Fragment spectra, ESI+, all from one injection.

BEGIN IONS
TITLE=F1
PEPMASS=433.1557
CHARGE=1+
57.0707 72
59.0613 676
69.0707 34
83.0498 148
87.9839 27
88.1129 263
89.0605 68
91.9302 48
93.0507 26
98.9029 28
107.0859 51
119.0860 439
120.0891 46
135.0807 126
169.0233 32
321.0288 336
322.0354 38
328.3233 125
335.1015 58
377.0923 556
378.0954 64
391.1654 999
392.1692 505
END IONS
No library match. No formula scored well. Fragments with one fitting formula: 119.0860 C9H11+, 89.0605 C4H9O2+, 88.1129 C5H14N+, 59.0613 C2H7N2+, 57.0707 C4H9+. Elutes at 163 s.

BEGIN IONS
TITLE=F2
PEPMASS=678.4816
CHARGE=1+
56.0236 31
59.0613 923
71.0864 55 C5H11+
73.0293 47 C3H5O2+
79.0141 38
86.0971 90
87.0449 178 C4H7O2+
88.1127 89
89.0604 999 C4H9O2+
91.9325 62
93.0021 40
102.1283 70
104.1075 320
133.0864 544 C6H13O3+
177.1129 238 C8H17O4+
184.0740 259
369.4024 59
661.4557 64 C35H65O11+ (NH3 lost)
END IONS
Composition C35H68NO11+; not identified further. This scan alone may not settle the call. Elutes at 164 s.

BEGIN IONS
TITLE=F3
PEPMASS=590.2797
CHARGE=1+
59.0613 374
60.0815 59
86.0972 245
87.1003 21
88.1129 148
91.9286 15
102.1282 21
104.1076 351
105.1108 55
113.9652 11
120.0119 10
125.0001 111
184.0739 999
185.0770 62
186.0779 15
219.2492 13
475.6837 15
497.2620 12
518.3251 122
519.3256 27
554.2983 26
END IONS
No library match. Candidate ion formulas, none certain: C32H45KN3O3S+ 0.60. Top candidate: [M+K]+ of C32H45N3O3S. Assuming C32H45KN3O3S+: fragments: 104.1076 C5H14NO+, 88.1129 C5H14N+, 86.0972 C5H12N+, 60.0815 C3H10N+, 59.0613 C2H7N2+. Elutes at 158 s.

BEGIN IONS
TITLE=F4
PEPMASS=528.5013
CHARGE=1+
57.0708 902 C4H9+
59.0613 999
71.0864 931 C5H11+
73.0296 29
83.0499 158 C5H7O+
85.1020 696 C6H13+
88.1128 254
91.9291 147
92.1241 30
99.1172 55 C7H15+
101.0605 446 C5H9O2+
102.1285 157
111.0447 364 C6H7O2+
119.0864 53 C9H11+
127.0158 35
129.0551 445 C6H9O3+
147.0656 276 C6H11O4+
197.0040 54
263.8086 31
311.2588 393
329.0999 49
329.2690 126 C19H37O4+ (C13H29N lost)
372.3005 35
385.1584 118
455.1075 46
511.1700 125
511.4756 218 C32H63O4+ (NH3 lost)
512.4723 40 C31H62NO4+ (CH4 lost)
END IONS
Composition C32H66NO4+; not identified further. Elutes at 160 s.

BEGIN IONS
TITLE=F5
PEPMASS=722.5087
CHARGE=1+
57.0709 35
59.0613 634
61.9717 38
70.9218 40
85.1015 46 C6H13+
87.0447 228 C4H7O2+
88.1127 57
89.0604 999 C4H9O2+
91.9284 51
91.9331 61
102.1282 74
131.0708 44 C6H11O3+
133.0862 617 C6H13O3+
175.0974 50 C8H15O4+
177.1125 206 C8H17O4+
203.1414 39
275.1075 42 C19H15O2+
705.4815 64 C37H69O12+ (NH3 lost)
722.5007 63 C37H72NO12+ precursor
END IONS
C37H72NO12+; most likely C37H68O12 as [M+NH4]+. No structure assigned. This scan alone may not settle the call. Elutes at 160 s.
Ranked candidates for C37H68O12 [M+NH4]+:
- CCCCCCCCCc1ccc(OCCOCCOCCOCCOCCOCCOCCOCCOCCOCCOCCO)cc1, p=0.36
- other, p=0.64

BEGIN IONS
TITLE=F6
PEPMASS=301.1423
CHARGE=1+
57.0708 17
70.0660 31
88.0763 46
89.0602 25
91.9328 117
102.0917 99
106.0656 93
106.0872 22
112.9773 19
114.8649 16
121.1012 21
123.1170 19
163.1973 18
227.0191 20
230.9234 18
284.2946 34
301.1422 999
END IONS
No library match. No formula scored well. Fragments with one fitting formula: 106.0872 C4H12NO2+, 106.0656 C7H8N+, 89.0602 C4H9O2+, 88.0763 C4H10NO+, 70.0660 C4H8N+, 57.0708 C4H9+. Possible markers: 89.0602 (polyethylene glycol unit), 70.0660 (proline immonium). Elutes at 163 s.

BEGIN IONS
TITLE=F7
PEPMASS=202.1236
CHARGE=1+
102.0922 7
145.0887 14
173.0841 12
174.0917 427 C11H12NO+ (C2H4 lost)
175.0953 36
202.1230 999 C13H16NO+ precursor
END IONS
[M+H]+ of C13H15NO; best candidate, uncertain: 6-ethoxy-2,4-dimethylquinoline, CCOc1ccc2nc(C)cc(C)c2c1. Elutes at 160 s.
Ranked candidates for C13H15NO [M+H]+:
- 6-ethoxy-2,4-dimethylquinoline, CCOc1ccc2nc(C)cc(C)c2c1, p=0.67
- other, p=0.33

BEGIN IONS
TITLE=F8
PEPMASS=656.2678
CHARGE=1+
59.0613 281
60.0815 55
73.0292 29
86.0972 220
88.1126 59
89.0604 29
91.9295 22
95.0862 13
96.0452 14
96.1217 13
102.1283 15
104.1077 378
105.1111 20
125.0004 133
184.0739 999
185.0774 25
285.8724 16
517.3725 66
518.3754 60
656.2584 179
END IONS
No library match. No formula scored well. Fragments with one fitting formula: 104.1077 C5H14NO+, 88.1126 C5H14N+, 86.0972 C5H12N+, 60.0815 C3H10N+, 59.0613 C2H7N2+. Possible markers: 104.1077 (choline). Elutes at 163 s.

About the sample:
Source: Homo sapiens
Instrument: Q-Exactive
Preparation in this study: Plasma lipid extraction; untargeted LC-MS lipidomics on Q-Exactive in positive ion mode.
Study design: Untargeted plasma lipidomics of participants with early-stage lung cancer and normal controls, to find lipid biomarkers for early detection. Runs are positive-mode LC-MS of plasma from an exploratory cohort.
Method: positive mode LC-MS, Q-Exactive
Clinical group: normal control
Material: plasma
Project: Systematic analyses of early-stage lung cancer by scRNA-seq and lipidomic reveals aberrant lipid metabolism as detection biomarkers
